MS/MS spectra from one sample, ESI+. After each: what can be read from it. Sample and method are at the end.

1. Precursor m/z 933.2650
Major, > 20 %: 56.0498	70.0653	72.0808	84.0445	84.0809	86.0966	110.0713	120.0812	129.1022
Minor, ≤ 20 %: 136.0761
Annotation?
Low-mass fragments fit 136.0761 C8H10NO+, 129.1022 C6H13N2O+, 120.0812 C8H10N+, 110.0713 C5H8N3+, 86.0966 C5H12N+, 84.0809 C5H10N+, 84.0445 C4H6NO+, 72.0808 C4H10N+, 70.0653 C4H8N+, 56.0498 C3H6N+. Possible markers: 136.0761 (tyrosine immonium), 120.0812 (phenylalanine immonium), 110.0713 (histidine immonium). Elutes at 315 s.

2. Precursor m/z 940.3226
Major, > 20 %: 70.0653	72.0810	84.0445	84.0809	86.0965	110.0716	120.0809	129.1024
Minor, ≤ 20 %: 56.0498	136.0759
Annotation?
Low-mass fragments fit 136.0759 C8H10NO+, 129.1024 C6H13N2O+, 120.0809 C8H10N+, 110.0716 C5H8N3+, 86.0965 C5H12N+, 84.0809 C5H10N+, 84.0445 C4H6NO+, 72.0810 C4H10N+, 70.0653 C4H8N+, 56.0498 C3H6N+. Possible markers: 136.0759 (tyrosine immonium), 120.0809 (phenylalanine immonium), 110.0716 (histidine immonium). Elutes at 323 s.

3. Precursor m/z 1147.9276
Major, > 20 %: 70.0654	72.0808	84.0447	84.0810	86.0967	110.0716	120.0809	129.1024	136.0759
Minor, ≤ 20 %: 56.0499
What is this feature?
Low-mass fragments fit 136.0759 C8H10NO+, 129.1024 C6H13N2O+, 120.0809 C8H10N+, 110.0716 C5H8N3+, 86.0967 C5H12N+, 84.0810 C5H10N+, 84.0447 C4H6NO+, 72.0808 C4H10N+, 70.0654 C4H8N+, 56.0499 C3H6N+. Possible markers: 136.0759 (tyrosine immonium), 120.0809 (phenylalanine immonium), 110.0716 (histidine immonium). Elutes at 315 s.

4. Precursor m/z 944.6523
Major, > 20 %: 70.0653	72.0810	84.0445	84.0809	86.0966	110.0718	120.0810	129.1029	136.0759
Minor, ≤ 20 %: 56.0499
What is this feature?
Low-mass fragments fit 136.0759 C8H10NO+, 129.1029 C6H13N2O+, 120.0810 C8H10N+, 110.0718 C5H8N3+, 86.0966 C5H12N+, 84.0809 C5H10N+, 84.0445 C4H6NO+, 72.0810 C4H10N+, 70.0653 C4H8N+, 56.0499 C3H6N+. Possible markers: 136.0759 (tyrosine immonium), 120.0810 (phenylalanine immonium), 110.0718 (histidine immonium). Elutes at 311 s.

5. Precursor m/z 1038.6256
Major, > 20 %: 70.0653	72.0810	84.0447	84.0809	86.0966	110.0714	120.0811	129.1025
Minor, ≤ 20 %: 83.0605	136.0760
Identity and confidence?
Low-mass fragments fit 136.0760 C8H10NO+, 129.1025 C6H13N2O+, 120.0811 C8H10N+, 110.0714 C5H8N3+, 86.0966 C5H12N+, 84.0809 C5H10N+, 84.0447 C4H6NO+, 83.0605 C4H7N2+, 72.0810 C4H10N+, 70.0653 C4H8N+. Possible markers: 136.0760 (tyrosine immonium), 120.0811 (phenylalanine immonium), 110.0714 (histidine immonium). Elutes at 314 s.

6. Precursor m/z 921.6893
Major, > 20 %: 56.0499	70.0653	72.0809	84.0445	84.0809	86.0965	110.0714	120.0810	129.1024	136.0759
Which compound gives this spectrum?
Low-mass fragments fit 136.0759 C8H10NO+, 129.1024 C6H13N2O+, 120.0810 C8H10N+, 110.0714 C5H8N3+, 86.0965 C5H12N+, 84.0809 C5H10N+, 84.0445 C4H6NO+, 72.0809 C4H10N+, 70.0653 C4H8N+, 56.0499 C3H6N+. Possible markers: 136.0759 (tyrosine immonium), 120.0810 (phenylalanine immonium), 110.0714 (histidine immonium). Elutes at 318 s.

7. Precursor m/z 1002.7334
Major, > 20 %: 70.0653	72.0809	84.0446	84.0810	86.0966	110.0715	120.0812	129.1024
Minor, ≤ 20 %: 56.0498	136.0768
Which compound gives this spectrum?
Low-mass fragments fit 129.1024 C6H13N2O+, 120.0812 C8H10N+, 110.0715 C5H8N3+, 86.0966 C5H12N+, 84.0810 C5H10N+, 84.0446 C4H6NO+, 72.0809 C4H10N+, 70.0653 C4H8N+, 56.0498 C3H6N+. Possible markers: 120.0812 (phenylalanine immonium), 110.0715 (histidine immonium), 86.0966 (leucine or isoleucine immonium). Elutes at 320 s.

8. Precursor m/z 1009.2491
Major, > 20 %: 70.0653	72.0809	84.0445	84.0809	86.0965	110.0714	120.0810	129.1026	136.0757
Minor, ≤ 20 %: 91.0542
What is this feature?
Low-mass fragments fit 136.0757 C8H10NO+, 129.1026 C6H13N2O+, 120.0810 C8H10N+, 110.0714 C5H8N3+, 91.0542 C7H7+, 86.0965 C5H12N+, 84.0809 C5H10N+, 84.0445 C4H6NO+, 72.0809 C4H10N+, 70.0653 C4H8N+. Possible markers: 136.0757 (tyrosine immonium), 120.0810 (phenylalanine immonium), 110.0714 (histidine immonium). Elutes at 326 s.

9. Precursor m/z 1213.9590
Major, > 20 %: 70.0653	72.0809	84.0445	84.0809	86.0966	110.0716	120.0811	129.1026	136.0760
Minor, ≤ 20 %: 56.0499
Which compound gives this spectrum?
Low-mass fragments fit 136.0760 C8H10NO+, 129.1026 C6H13N2O+, 120.0811 C8H10N+, 110.0716 C5H8N3+, 86.0966 C5H12N+, 84.0809 C5H10N+, 84.0445 C4H6NO+, 72.0809 C4H10N+, 70.0653 C4H8N+, 56.0499 C3H6N+. Possible markers: 136.0760 (tyrosine immonium), 120.0811 (phenylalanine immonium), 110.0716 (histidine immonium). Elutes at 314 s.

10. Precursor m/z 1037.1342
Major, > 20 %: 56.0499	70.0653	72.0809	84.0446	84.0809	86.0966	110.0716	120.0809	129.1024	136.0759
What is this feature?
Low-mass fragments fit 136.0759 C8H10NO+, 129.1024 C6H13N2O+, 120.0809 C8H10N+, 110.0716 C5H8N3+, 86.0966 C5H12N+, 84.0809 C5H10N+, 84.0446 C4H6NO+, 72.0809 C4H10N+, 70.0653 C4H8N+, 56.0499 C3H6N+. Possible markers: 136.0759 (tyrosine immonium), 120.0809 (phenylalanine immonium), 110.0716 (histidine immonium). Elutes at 320 s.

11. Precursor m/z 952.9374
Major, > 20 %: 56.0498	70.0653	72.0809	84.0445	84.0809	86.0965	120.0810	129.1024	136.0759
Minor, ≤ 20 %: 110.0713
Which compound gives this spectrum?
Low-mass fragments fit 136.0759 C8H10NO+, 129.1024 C6H13N2O+, 120.0810 C8H10N+, 110.0713 C5H8N3+, 86.0965 C5H12N+, 84.0809 C5H10N+, 84.0445 C4H6NO+, 72.0809 C4H10N+, 70.0653 C4H8N+, 56.0498 C3H6N+. Possible markers: 136.0759 (tyrosine immonium), 120.0810 (phenylalanine immonium), 110.0713 (histidine immonium). Elutes at 327 s.

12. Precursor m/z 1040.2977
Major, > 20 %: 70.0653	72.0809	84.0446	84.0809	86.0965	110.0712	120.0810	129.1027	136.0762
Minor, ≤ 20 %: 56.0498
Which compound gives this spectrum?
Low-mass fragments fit 136.0762 C8H10NO+, 129.1027 C6H13N2O+, 120.0810 C8H10N+, 110.0712 C5H8N3+, 86.0965 C5H12N+, 84.0809 C5H10N+, 84.0446 C4H6NO+, 72.0809 C4H10N+, 70.0653 C4H8N+, 56.0498 C3H6N+. Possible markers: 136.0762 (tyrosine immonium), 120.0810 (phenylalanine immonium), 110.0712 (histidine immonium). Elutes at 310 s.

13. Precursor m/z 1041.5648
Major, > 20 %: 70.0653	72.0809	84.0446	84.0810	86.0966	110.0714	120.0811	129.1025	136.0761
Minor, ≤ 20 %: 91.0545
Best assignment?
Low-mass fragments fit 136.0761 C8H10NO+, 129.1025 C6H13N2O+, 120.0811 C8H10N+, 110.0714 C5H8N3+, 91.0545 C7H7+, 86.0966 C5H12N+, 84.0810 C5H10N+, 84.0446 C4H6NO+, 72.0809 C4H10N+, 70.0653 C4H8N+. Possible markers: 136.0761 (tyrosine immonium), 120.0811 (phenylalanine immonium), 110.0714 (histidine immonium). Elutes at 317 s.

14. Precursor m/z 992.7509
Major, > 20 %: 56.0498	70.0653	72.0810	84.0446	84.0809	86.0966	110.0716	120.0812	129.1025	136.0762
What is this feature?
Low-mass fragments fit 136.0762 C8H10NO+, 129.1025 C6H13N2O+, 120.0812 C8H10N+, 110.0716 C5H8N3+, 86.0966 C5H12N+, 84.0809 C5H10N+, 84.0446 C4H6NO+, 72.0810 C4H10N+, 70.0653 C4H8N+, 56.0498 C3H6N+. Possible markers: 136.0762 (tyrosine immonium), 120.0812 (phenylalanine immonium), 110.0716 (histidine immonium). Elutes at 317 s.

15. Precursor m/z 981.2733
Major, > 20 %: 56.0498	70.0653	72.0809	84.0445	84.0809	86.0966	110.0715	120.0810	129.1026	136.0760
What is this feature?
Low-mass fragments fit 136.0760 C8H10NO+, 129.1026 C6H13N2O+, 120.0810 C8H10N+, 110.0715 C5H8N3+, 86.0966 C5H12N+, 84.0809 C5H10N+, 84.0445 C4H6NO+, 72.0809 C4H10N+, 70.0653 C4H8N+, 56.0498 C3H6N+. Possible markers: 136.0760 (tyrosine immonium), 120.0810 (phenylalanine immonium), 110.0715 (histidine immonium). Elutes at 317 s.

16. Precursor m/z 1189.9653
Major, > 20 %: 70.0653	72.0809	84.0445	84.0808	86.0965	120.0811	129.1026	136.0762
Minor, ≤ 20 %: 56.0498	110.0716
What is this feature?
Low-mass fragments fit 136.0762 C8H10NO+, 129.1026 C6H13N2O+, 120.0811 C8H10N+, 110.0716 C5H8N3+, 86.0965 C5H12N+, 84.0808 C5H10N+, 84.0445 C4H6NO+, 72.0809 C4H10N+, 70.0653 C4H8N+, 56.0498 C3H6N+. Possible markers: 136.0762 (tyrosine immonium), 120.0811 (phenylalanine immonium), 110.0716 (histidine immonium). Elutes at 319 s.

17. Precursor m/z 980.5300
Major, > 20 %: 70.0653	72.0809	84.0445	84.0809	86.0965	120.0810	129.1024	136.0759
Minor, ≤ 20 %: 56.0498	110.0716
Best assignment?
Low-mass fragments fit 136.0759 C8H10NO+, 129.1024 C6H13N2O+, 120.0810 C8H10N+, 110.0716 C5H8N3+, 86.0965 C5H12N+, 84.0809 C5H10N+, 84.0445 C4H6NO+, 72.0809 C4H10N+, 70.0653 C4H8N+, 56.0498 C3H6N+. Possible markers: 136.0759 (tyrosine immonium), 120.0810 (phenylalanine immonium), 110.0716 (histidine immonium). Elutes at 324 s.

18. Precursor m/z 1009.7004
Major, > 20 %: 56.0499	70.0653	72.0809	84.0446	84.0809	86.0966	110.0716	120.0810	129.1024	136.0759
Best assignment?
Low-mass fragments fit 136.0759 C8H10NO+, 129.1024 C6H13N2O+, 120.0810 C8H10N+, 110.0716 C5H8N3+, 86.0966 C5H12N+, 84.0809 C5H10N+, 84.0446 C4H6NO+, 72.0809 C4H10N+, 70.0653 C4H8N+, 56.0499 C3H6N+. Possible markers: 136.0759 (tyrosine immonium), 120.0810 (phenylalanine immonium), 110.0716 (histidine immonium). Elutes at 313 s.

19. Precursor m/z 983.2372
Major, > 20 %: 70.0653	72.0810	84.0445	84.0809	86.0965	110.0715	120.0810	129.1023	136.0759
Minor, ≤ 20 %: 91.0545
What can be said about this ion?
Low-mass fragments fit 136.0759 C8H10NO+, 129.1023 C6H13N2O+, 120.0810 C8H10N+, 110.0715 C5H8N3+, 91.0545 C7H7+, 86.0965 C5H12N+, 84.0809 C5H10N+, 84.0445 C4H6NO+, 72.0810 C4H10N+, 70.0653 C4H8N+. Possible markers: 136.0759 (tyrosine immonium), 120.0810 (phenylalanine immonium), 110.0715 (histidine immonium). Elutes at 329 s.

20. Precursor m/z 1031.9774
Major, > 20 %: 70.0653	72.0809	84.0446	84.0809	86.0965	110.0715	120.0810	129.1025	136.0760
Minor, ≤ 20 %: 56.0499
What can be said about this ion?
Low-mass fragments fit 136.0760 C8H10NO+, 129.1025 C6H13N2O+, 120.0810 C8H10N+, 110.0715 C5H8N3+, 86.0965 C5H12N+, 84.0809 C5H10N+, 84.0446 C4H6NO+, 72.0809 C4H10N+, 70.0653 C4H8N+, 56.0499 C3H6N+. Possible markers: 136.0760 (tyrosine immonium), 120.0810 (phenylalanine immonium), 110.0715 (histidine immonium). Elutes at 320 s.

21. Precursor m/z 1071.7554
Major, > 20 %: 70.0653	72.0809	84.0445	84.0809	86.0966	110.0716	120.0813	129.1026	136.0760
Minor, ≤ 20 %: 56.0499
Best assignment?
Low-mass fragments fit 136.0760 C8H10NO+, 129.1026 C6H13N2O+, 120.0813 C8H10N+, 110.0716 C5H8N3+, 86.0966 C5H12N+, 84.0809 C5H10N+, 84.0445 C4H6NO+, 72.0809 C4H10N+, 70.0653 C4H8N+, 56.0499 C3H6N+. Possible markers: 136.0760 (tyrosine immonium), 120.0813 (phenylalanine immonium), 110.0716 (histidine immonium). Elutes at 323 s.

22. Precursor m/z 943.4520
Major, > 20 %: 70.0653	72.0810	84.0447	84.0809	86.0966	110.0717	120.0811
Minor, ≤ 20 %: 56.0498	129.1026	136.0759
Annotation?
Low-mass fragments fit 136.0759 C8H10NO+, 129.1026 C6H13N2O+, 120.0811 C8H10N+, 110.0717 C5H8N3+, 86.0966 C5H12N+, 84.0809 C5H10N+, 84.0447 C4H6NO+, 72.0810 C4H10N+, 70.0653 C4H8N+, 56.0498 C3H6N+. Possible markers: 136.0759 (tyrosine immonium), 120.0811 (phenylalanine immonium), 110.0717 (histidine immonium). Elutes at 313 s.

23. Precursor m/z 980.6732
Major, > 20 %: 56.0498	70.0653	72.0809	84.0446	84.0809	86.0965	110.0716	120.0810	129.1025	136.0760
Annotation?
Low-mass fragments fit 136.0760 C8H10NO+, 129.1025 C6H13N2O+, 120.0810 C8H10N+, 110.0716 C5H8N3+, 86.0965 C5H12N+, 84.0809 C5H10N+, 84.0446 C4H6NO+, 72.0809 C4H10N+, 70.0653 C4H8N+, 56.0498 C3H6N+. Possible markers: 136.0760 (tyrosine immonium), 120.0810 (phenylalanine immonium), 110.0716 (histidine immonium). Elutes at 322 s.

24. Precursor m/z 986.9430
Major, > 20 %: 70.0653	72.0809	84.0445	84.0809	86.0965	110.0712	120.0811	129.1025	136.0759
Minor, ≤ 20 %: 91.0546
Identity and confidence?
Low-mass fragments fit 136.0759 C8H10NO+, 129.1025 C6H13N2O+, 120.0811 C8H10N+, 110.0712 C5H8N3+, 91.0546 C7H7+, 86.0965 C5H12N+, 84.0809 C5H10N+, 84.0445 C4H6NO+, 72.0809 C4H10N+, 70.0653 C4H8N+. Possible markers: 136.0759 (tyrosine immonium), 120.0811 (phenylalanine immonium), 110.0712 (histidine immonium). Elutes at 310 s.

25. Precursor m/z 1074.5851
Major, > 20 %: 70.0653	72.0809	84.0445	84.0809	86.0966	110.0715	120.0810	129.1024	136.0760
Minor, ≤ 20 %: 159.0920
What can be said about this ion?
Low-mass fragments fit 159.0920 C10H11N2+, 136.0760 C8H10NO+, 129.1024 C6H13N2O+, 120.0810 C8H10N+, 110.0715 C5H8N3+, 86.0966 C5H12N+, 84.0809 C5H10N+, 84.0445 C4H6NO+, 72.0809 C4H10N+, 70.0653 C4H8N+. Possible markers: 159.0920 (tryptophan immonium), 136.0760 (tyrosine immonium), 120.0810 (phenylalanine immonium). Elutes at 324 s.

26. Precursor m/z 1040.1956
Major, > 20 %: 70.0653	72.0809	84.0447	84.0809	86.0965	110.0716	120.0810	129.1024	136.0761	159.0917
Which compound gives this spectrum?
Low-mass fragments fit 159.0917 C10H11N2+, 136.0761 C8H10NO+, 129.1024 C6H13N2O+, 120.0810 C8H10N+, 110.0716 C5H8N3+, 86.0965 C5H12N+, 84.0809 C5H10N+, 84.0447 C4H6NO+, 72.0809 C4H10N+, 70.0653 C4H8N+. Possible markers: 159.0917 (tryptophan immonium), 136.0761 (tyrosine immonium), 120.0810 (phenylalanine immonium). Elutes at 320 s.

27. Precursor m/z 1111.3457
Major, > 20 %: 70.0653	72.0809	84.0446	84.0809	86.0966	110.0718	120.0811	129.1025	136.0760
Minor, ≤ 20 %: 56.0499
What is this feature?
Low-mass fragments fit 136.0760 C8H10NO+, 129.1025 C6H13N2O+, 120.0811 C8H10N+, 110.0718 C5H8N3+, 86.0966 C5H12N+, 84.0809 C5H10N+, 84.0446 C4H6NO+, 72.0809 C4H10N+, 70.0653 C4H8N+, 56.0499 C3H6N+. Possible markers: 136.0760 (tyrosine immonium), 120.0811 (phenylalanine immonium), 110.0718 (histidine immonium). Elutes at 312 s.

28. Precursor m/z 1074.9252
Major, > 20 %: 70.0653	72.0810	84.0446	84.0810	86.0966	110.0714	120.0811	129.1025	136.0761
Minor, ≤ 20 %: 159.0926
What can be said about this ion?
Low-mass fragments fit 136.0761 C8H10NO+, 129.1025 C6H13N2O+, 120.0811 C8H10N+, 110.0714 C5H8N3+, 86.0966 C5H12N+, 84.0810 C5H10N+, 84.0446 C4H6NO+, 72.0810 C4H10N+, 70.0653 C4H8N+. Possible markers: 136.0761 (tyrosine immonium), 120.0811 (phenylalanine immonium), 110.0714 (histidine immonium). Elutes at 312 s.

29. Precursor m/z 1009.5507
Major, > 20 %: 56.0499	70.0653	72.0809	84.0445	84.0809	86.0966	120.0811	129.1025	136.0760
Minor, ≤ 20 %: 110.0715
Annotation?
Low-mass fragments fit 136.0760 C8H10NO+, 129.1025 C6H13N2O+, 120.0811 C8H10N+, 110.0715 C5H8N3+, 86.0966 C5H12N+, 84.0809 C5H10N+, 84.0445 C4H6NO+, 72.0809 C4H10N+, 70.0653 C4H8N+, 56.0499 C3H6N+. Possible markers: 136.0760 (tyrosine immonium), 120.0811 (phenylalanine immonium), 110.0715 (histidine immonium). Elutes at 314 s.

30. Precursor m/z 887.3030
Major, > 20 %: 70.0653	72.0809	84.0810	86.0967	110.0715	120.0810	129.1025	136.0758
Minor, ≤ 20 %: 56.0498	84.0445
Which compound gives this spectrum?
Low-mass fragments fit 136.0758 C8H10NO+, 129.1025 C6H13N2O+, 120.0810 C8H10N+, 110.0715 C5H8N3+, 86.0967 C5H12N+, 84.0810 C5H10N+, 84.0445 C4H6NO+, 72.0809 C4H10N+, 70.0653 C4H8N+, 56.0498 C3H6N+. Possible markers: 136.0758 (tyrosine immonium), 120.0810 (phenylalanine immonium), 110.0715 (histidine immonium). Elutes at 314 s.

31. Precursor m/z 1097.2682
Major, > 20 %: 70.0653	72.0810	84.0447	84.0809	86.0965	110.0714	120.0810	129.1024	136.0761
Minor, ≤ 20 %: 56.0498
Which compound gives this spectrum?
Low-mass fragments fit 136.0761 C8H10NO+, 129.1024 C6H13N2O+, 120.0810 C8H10N+, 110.0714 C5H8N3+, 86.0965 C5H12N+, 84.0809 C5H10N+, 84.0447 C4H6NO+, 72.0810 C4H10N+, 70.0653 C4H8N+, 56.0498 C3H6N+. Possible markers: 136.0761 (tyrosine immonium), 120.0810 (phenylalanine immonium), 110.0714 (histidine immonium). Elutes at 315 s.

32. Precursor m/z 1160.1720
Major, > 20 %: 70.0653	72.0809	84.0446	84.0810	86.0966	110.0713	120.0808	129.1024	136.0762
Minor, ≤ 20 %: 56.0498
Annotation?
Low-mass fragments fit 136.0762 C8H10NO+, 129.1024 C6H13N2O+, 120.0808 C8H10N+, 110.0713 C5H8N3+, 86.0966 C5H12N+, 84.0810 C5H10N+, 84.0446 C4H6NO+, 72.0809 C4H10N+, 70.0653 C4H8N+, 56.0498 C3H6N+. Possible markers: 136.0762 (tyrosine immonium), 120.0808 (phenylalanine immonium), 110.0713 (histidine immonium). Elutes at 317 s.

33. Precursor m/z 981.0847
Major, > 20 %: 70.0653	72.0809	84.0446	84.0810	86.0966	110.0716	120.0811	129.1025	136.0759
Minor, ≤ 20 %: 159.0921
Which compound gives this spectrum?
Low-mass fragments fit 159.0921 C10H11N2+, 136.0759 C8H10NO+, 129.1025 C6H13N2O+, 120.0811 C8H10N+, 110.0716 C5H8N3+, 86.0966 C5H12N+, 84.0810 C5H10N+, 84.0446 C4H6NO+, 72.0809 C4H10N+, 70.0653 C4H8N+. Possible markers: 159.0921 (tryptophan immonium), 136.0759 (tyrosine immonium), 120.0811 (phenylalanine immonium). Elutes at 327 s.

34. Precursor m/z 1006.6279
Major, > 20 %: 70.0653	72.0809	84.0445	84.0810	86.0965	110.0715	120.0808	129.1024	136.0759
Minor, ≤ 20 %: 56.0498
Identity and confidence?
Low-mass fragments fit 136.0759 C8H10NO+, 129.1024 C6H13N2O+, 120.0808 C8H10N+, 110.0715 C5H8N3+, 86.0965 C5H12N+, 84.0810 C5H10N+, 84.0445 C4H6NO+, 72.0809 C4H10N+, 70.0653 C4H8N+, 56.0498 C3H6N+. Possible markers: 136.0759 (tyrosine immonium), 120.0808 (phenylalanine immonium), 110.0715 (histidine immonium). Elutes at 322 s.

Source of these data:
Species: Mus musculus
Mass spectrometer: Q Exactive
Strain: C57BL/6J
Method: Q Exactive
Material: feces
Project: Hyperglycemic Gut Antibiotic Resilience
Keywords: amoxicillin, streptozotocin, mice, hyperglycemia
Repository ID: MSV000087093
